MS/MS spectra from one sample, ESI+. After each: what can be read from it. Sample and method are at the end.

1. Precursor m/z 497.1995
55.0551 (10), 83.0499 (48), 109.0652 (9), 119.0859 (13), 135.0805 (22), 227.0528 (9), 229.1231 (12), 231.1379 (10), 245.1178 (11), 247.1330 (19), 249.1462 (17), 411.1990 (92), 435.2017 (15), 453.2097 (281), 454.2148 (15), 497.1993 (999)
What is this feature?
Precursor loses CO2 to 453.2097, C3H2O3 to 411.1990. Likely formula C22H34O11 ([M+Na]+, ion C22H34NaO11+). Collision energy 27.5.

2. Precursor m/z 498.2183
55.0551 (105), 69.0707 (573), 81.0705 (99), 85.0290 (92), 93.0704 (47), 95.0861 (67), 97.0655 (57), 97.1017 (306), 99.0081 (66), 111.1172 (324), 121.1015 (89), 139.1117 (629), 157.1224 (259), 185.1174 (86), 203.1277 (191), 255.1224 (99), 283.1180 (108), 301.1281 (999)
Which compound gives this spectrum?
Tentative composition C20H36NO13+. Collision energy 27.5.

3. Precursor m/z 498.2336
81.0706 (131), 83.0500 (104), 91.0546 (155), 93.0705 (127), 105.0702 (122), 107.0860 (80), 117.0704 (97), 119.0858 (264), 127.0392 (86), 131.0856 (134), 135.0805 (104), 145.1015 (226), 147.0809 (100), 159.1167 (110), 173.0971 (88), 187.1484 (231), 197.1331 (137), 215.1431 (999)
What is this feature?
Tentative composition C24H36NO10+. Collision energy 27.5.

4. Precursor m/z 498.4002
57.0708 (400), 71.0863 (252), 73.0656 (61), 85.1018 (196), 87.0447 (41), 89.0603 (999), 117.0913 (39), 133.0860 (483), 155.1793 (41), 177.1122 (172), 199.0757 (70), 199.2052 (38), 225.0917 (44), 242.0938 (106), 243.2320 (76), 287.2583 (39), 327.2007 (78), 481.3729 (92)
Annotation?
[M+NH4]+ of C25H52O8; a weak lead is CCCCCCCCCCCOCCOCCOCCOCCOCCOCCOCCO or something close to it. Collision energy 27.5.
Ranked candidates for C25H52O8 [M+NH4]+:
- CCCCCCCCCCOCC(C)OCCOCCOCCOCCOCCOCCO 0.30
- CCCCCCCCCCCOCCOCCOCCOCCOCCOCCOCCO 0.12
- other 0.58

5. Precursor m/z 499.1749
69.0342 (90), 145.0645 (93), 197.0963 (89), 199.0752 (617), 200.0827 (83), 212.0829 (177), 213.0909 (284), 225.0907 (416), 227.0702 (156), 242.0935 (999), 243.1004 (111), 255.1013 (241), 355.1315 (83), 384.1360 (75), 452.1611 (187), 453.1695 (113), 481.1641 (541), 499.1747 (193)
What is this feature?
Precursor loses H2O to 481.1641, CH2O2 to 453.1695. Likely formula C30H26O7 ([M+H]+, ion C30H27O7+). Collision energy 27.5.

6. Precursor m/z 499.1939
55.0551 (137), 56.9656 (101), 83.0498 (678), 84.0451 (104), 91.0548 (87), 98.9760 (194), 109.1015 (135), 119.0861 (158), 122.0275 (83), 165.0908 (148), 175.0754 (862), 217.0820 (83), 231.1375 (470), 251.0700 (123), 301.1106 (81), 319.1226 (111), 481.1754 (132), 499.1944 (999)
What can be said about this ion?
Tentative composition C25H32NaO9+. Collision energy 27.5.

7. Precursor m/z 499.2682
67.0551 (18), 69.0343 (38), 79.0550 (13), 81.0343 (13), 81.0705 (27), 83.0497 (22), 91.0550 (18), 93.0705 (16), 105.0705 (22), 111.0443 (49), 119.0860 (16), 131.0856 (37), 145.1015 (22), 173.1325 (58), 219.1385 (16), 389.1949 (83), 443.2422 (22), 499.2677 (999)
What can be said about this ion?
Low-mass fragments fit 173.1325 C13H17+, 145.1015 C11H13+, 131.0856 C10H11+, 111.0443 C6H7O2+, 105.0705 C8H9+, 93.0705 C7H9+, 83.0497 C5H7O+, 81.0705 C6H9+. Formula: undetermined. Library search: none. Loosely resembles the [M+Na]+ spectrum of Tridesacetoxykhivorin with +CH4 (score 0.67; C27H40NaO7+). Collision energy 27.5.

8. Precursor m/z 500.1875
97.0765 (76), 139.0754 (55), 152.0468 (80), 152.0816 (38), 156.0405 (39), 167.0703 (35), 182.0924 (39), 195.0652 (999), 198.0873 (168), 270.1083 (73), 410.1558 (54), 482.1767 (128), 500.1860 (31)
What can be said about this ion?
Precursor loses H2O to 482.1767. Low-mass fragments fit 97.0765 C5H9N2+. Formula candidates: C21H30N3O11+ 0.82. If right, neutral C21H29N3O11, [M+H]+. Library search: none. Collision energy 27.5.

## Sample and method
Source given for the study: Leonurus japonicus
Instrument: Q Exactive
Title: Reference metabolome of Leonurus japonicus, several tissues, redundant spectra removed
